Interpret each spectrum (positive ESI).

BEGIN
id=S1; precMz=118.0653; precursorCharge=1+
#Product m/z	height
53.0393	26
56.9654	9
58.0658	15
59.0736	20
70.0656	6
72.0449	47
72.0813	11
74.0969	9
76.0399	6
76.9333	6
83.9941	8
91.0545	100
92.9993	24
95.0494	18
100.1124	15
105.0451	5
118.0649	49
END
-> The ion is C8H8N+. Retention time: 24.9 min.

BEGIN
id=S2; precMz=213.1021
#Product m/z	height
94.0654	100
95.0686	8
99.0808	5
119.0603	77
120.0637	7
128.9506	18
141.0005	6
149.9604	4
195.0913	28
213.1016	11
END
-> Likely 1,3-Diphenylurea, O=C(Nc1ccccc1)Nc1ccccc1 (C13H12N2O, [M+H]+). Likely class: Benzene and substituted derivatives. Retention time: 24.9 min.
Possible structures for C13H12N2O [M+H]+ (probability): 1,3-Diphenylurea, O=C(Nc1ccccc1)Nc1ccccc1 73%; none of these 27%
Assigned peaks: m/z 94.0654 C6H8N+ (piece *Nc1ccccc1); m/z 119.0603 C7H7N2+ (C6H6O lost); m/z 195.0913 C13H11N2+ (H2O lost); m/z 213.1016 C13H13N2O+ (precursor)

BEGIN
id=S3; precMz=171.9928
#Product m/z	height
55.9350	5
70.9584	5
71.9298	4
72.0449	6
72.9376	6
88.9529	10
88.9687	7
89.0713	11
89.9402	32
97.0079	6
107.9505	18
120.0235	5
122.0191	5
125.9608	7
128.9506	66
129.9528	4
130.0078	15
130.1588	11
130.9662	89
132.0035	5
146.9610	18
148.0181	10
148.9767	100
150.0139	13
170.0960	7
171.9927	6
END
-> Reads as inorganic or metal-containing ion. Retention time: 24.9 min.

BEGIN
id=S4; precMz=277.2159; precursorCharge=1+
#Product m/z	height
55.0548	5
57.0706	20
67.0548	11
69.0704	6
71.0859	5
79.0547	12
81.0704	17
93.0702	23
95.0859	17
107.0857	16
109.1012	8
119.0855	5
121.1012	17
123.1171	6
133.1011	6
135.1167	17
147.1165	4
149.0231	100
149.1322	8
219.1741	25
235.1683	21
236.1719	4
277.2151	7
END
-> The ion is C18H29O2+. Retention time: 25.0 min.
Assigned peaks: m/z 55.0548 C4H7+; m/z 57.0706 C4H9+; m/z 67.0548 C5H7+; m/z 69.0704 C5H9+; m/z 71.0859 C5H11+; m/z 79.0547 C6H7+; m/z 81.0704 C6H9+; m/z 93.0702 C7H9+; m/z 95.0859 C7H11+; m/z 107.0857 C8H11+; m/z 109.1012 C8H13+; m/z 119.0855 C9H11+; m/z 121.1012 C9H13+; m/z 123.1171 C9H15+; m/z 133.1011 C10H13+; m/z 135.1167 C10H15+; m/z 147.1165 C11H15+; m/z 149.1322 C11H17+; m/z 219.1741 C15H23O+ (C3H6O lost); m/z 277.2151 C18H29O2+ (precursor)

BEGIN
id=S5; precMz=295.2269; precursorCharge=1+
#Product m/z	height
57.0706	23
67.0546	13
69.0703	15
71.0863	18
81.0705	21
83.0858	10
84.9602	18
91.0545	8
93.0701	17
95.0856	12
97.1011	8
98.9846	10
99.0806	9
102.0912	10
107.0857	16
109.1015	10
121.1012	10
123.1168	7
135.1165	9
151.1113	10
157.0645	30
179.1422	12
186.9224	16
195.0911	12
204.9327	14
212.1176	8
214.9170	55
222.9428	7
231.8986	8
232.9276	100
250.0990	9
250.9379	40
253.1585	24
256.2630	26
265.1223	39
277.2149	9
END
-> Likely formula C18H30O3 ([M+H]+, ion C18H31O3+). Some main peaks are unassigned, so the spectrum may be mixed. Retention time: 24.9 min.

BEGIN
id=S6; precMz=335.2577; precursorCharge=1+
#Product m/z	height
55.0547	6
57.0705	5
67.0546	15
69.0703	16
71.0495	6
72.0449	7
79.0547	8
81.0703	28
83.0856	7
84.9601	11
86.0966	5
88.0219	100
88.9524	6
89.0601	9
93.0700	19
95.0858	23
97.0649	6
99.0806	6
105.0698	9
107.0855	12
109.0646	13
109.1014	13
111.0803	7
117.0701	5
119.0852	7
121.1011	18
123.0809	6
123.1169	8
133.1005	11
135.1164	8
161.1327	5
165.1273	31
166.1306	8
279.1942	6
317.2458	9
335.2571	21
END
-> The ion is C21H35O3+. Retention time: 24.8 min.
Assigned peaks: m/z 55.0547 C4H7+; m/z 57.0705 C4H9+; m/z 67.0546 C5H7+; m/z 69.0703 C5H9+; m/z 71.0495 C4H7O+; m/z 79.0547 C6H7+; m/z 81.0703 C6H9+; m/z 83.0856 C6H11+; m/z 93.0700 C7H9+; m/z 95.0858 C7H11+; m/z 97.0649 C6H9O+; m/z 99.0806 C6H11O+; m/z 105.0698 C8H9+; m/z 107.0855 C8H11+; m/z 109.0646 C7H9O+; m/z 109.1014 C8H13+; m/z 111.0803 C7H11O+; m/z 117.0701 C9H9+; m/z 119.0852 C9H11+; m/z 121.1011 C9H13+; m/z 123.0809 C8H11O+; m/z 123.1169 C9H15+; m/z 133.1005 C10H13+; m/z 135.1164 C10H15+; m/z 161.1327 C12H17+; m/z 165.1273 C11H17O+; m/z 335.2571 C21H35O3+ (precursor)

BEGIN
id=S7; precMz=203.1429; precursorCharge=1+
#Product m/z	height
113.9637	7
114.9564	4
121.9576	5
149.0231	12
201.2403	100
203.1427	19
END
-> Best ion formula, uncertain: C14H19O+. The call may need more than this one scan. Some main peaks are unassigned, so the spectrum may be mixed. Retention time: 25.0 min.

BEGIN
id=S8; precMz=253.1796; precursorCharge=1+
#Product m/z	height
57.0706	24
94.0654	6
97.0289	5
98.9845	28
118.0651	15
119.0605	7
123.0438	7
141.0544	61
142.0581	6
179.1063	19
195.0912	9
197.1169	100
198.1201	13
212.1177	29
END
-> Likely formula C15H24O3 ([M+H]+, ion C15H25O3+). Retention time: 25.0 min.
Assigned peaks: m/z 57.0706 C4H9+; m/z 97.0289 C5H5O2+; m/z 123.0438 C7H7O2+; m/z 141.0544 C7H9O3+; m/z 179.1063 C11H15O2+ (C4H10O lost); m/z 197.1169 C11H17O3+ (C4H8 lost)

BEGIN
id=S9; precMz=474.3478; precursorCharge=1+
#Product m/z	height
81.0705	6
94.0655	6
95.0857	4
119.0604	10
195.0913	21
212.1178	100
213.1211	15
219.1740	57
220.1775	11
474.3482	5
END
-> Small ions: 119.0604 C7H7N2+, 94.0655 C6H8N+. Retention time: 24.8 min.

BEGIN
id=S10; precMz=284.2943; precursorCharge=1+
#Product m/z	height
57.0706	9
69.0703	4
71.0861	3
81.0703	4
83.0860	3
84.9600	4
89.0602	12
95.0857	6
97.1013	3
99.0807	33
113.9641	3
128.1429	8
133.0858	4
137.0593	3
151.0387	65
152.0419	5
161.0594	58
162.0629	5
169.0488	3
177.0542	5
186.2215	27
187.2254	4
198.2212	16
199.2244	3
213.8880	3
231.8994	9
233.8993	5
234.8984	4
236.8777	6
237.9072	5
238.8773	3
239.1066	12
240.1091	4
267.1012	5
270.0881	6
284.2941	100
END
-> Likely formula C18H37NO ([M+H]+, ion C18H38NO+). Retention time: 24.9 min.

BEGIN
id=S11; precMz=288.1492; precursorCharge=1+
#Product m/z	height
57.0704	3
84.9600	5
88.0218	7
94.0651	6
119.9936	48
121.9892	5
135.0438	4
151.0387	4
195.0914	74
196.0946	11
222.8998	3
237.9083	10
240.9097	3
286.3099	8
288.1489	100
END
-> Likely formula C19H17N3 ([M+H]+, ion C19H18N3+). Retention time: 24.8 min.

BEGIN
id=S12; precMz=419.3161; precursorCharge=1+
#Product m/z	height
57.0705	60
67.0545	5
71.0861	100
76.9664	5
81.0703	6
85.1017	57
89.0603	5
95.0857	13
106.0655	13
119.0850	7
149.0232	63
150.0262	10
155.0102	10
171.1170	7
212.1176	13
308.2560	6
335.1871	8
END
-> Likely formula C26H42O4 ([M+H]+, ion C26H43O4+). Likely class: Benzene and substituted derivatives. Retention time: 25.0 min.
Possible structures for C26H42O4 [M+H]+ (probability): Diisononyl phthalate, CC(C)CCCCCCOC(=O)c1ccccc1C(=O)OCCCCCCC(C)C 30%; Bis(3,5,5-trimethylhexyl) phthalate, CC(CCOC(=O)c1ccccc1C(=O)OCCC(C)CC(C)(C)C)CC(C)(C)C 5%; bis(2,4-dimethylheptyl) benzene-1,2-dicarboxylate, CCCC(C)CC(C)COC(=O)c1ccccc1C(=O)OCC(C)CC(C)CCC 3%; none of these 62%
Assigned peaks: m/z 57.0705 C4H9+; m/z 67.0545 C5H7+; m/z 71.0861 C5H11+; m/z 81.0703 C6H9+; m/z 85.1017 C6H13+; m/z 95.0857 C7H11+; m/z 119.0850 C9H11+; m/z 149.0232 C8H5O3+; m/z 171.1170 C13H15+

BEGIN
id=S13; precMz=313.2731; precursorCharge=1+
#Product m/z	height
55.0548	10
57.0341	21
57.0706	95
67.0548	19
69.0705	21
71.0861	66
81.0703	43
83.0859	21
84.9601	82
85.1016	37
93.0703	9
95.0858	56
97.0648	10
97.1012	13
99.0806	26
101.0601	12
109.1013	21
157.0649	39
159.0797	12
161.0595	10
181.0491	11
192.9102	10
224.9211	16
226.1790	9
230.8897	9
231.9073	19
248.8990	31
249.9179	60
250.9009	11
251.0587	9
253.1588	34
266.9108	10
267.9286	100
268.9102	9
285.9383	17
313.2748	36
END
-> The ion is C19H37O3+. Retention time: 25.0 min.
Assigned peaks: m/z 55.0548 C4H7+; m/z 57.0341 C3H5O+; m/z 57.0706 C4H9+; m/z 67.0548 C5H7+; m/z 69.0705 C5H9+; m/z 71.0861 C5H11+; m/z 81.0703 C6H9+; m/z 83.0859 C6H11+; m/z 85.1016 C6H13+; m/z 93.0703 C7H9+; m/z 95.0858 C7H11+; m/z 97.0648 C6H9O+; m/z 97.1012 C7H13+; m/z 99.0806 C6H11O+; m/z 101.0601 C5H9O2+; m/z 109.1013 C8H13+; m/z 313.2748 C19H37O3+ (precursor)

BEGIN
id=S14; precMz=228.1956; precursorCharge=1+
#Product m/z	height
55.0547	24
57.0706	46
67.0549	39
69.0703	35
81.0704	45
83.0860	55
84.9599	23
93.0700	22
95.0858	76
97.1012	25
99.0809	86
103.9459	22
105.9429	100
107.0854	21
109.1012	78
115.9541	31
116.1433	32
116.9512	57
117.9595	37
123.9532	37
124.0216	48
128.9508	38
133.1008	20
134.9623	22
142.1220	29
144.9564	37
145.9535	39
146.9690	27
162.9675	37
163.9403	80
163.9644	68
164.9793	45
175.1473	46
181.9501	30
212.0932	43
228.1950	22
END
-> The ion is C13H26NO2+. Retention time: 24.8 min.

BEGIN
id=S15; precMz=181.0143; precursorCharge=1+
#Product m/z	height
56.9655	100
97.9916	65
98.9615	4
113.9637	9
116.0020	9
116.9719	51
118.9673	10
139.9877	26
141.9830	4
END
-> Reads as inorganic or metal-containing ion. Retention time: 24.8 min.

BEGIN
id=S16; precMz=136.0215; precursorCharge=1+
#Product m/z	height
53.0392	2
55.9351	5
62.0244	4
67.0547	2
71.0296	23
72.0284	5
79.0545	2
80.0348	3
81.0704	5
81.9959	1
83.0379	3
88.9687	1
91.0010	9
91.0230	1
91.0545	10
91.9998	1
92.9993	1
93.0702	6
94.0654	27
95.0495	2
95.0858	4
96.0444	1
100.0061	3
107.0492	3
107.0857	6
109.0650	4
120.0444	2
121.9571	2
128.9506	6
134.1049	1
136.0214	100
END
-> Best ion formula, uncertain: C7H6NS+. The call may need more than this one scan. Retention time: 24.8 min.

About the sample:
Organism: Nelumbo nucifera
MS platform: Q Exactive
Study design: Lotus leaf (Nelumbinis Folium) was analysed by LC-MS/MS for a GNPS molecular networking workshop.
Material: leaf
Method: Q Exactive
Project: Workshop molecular network
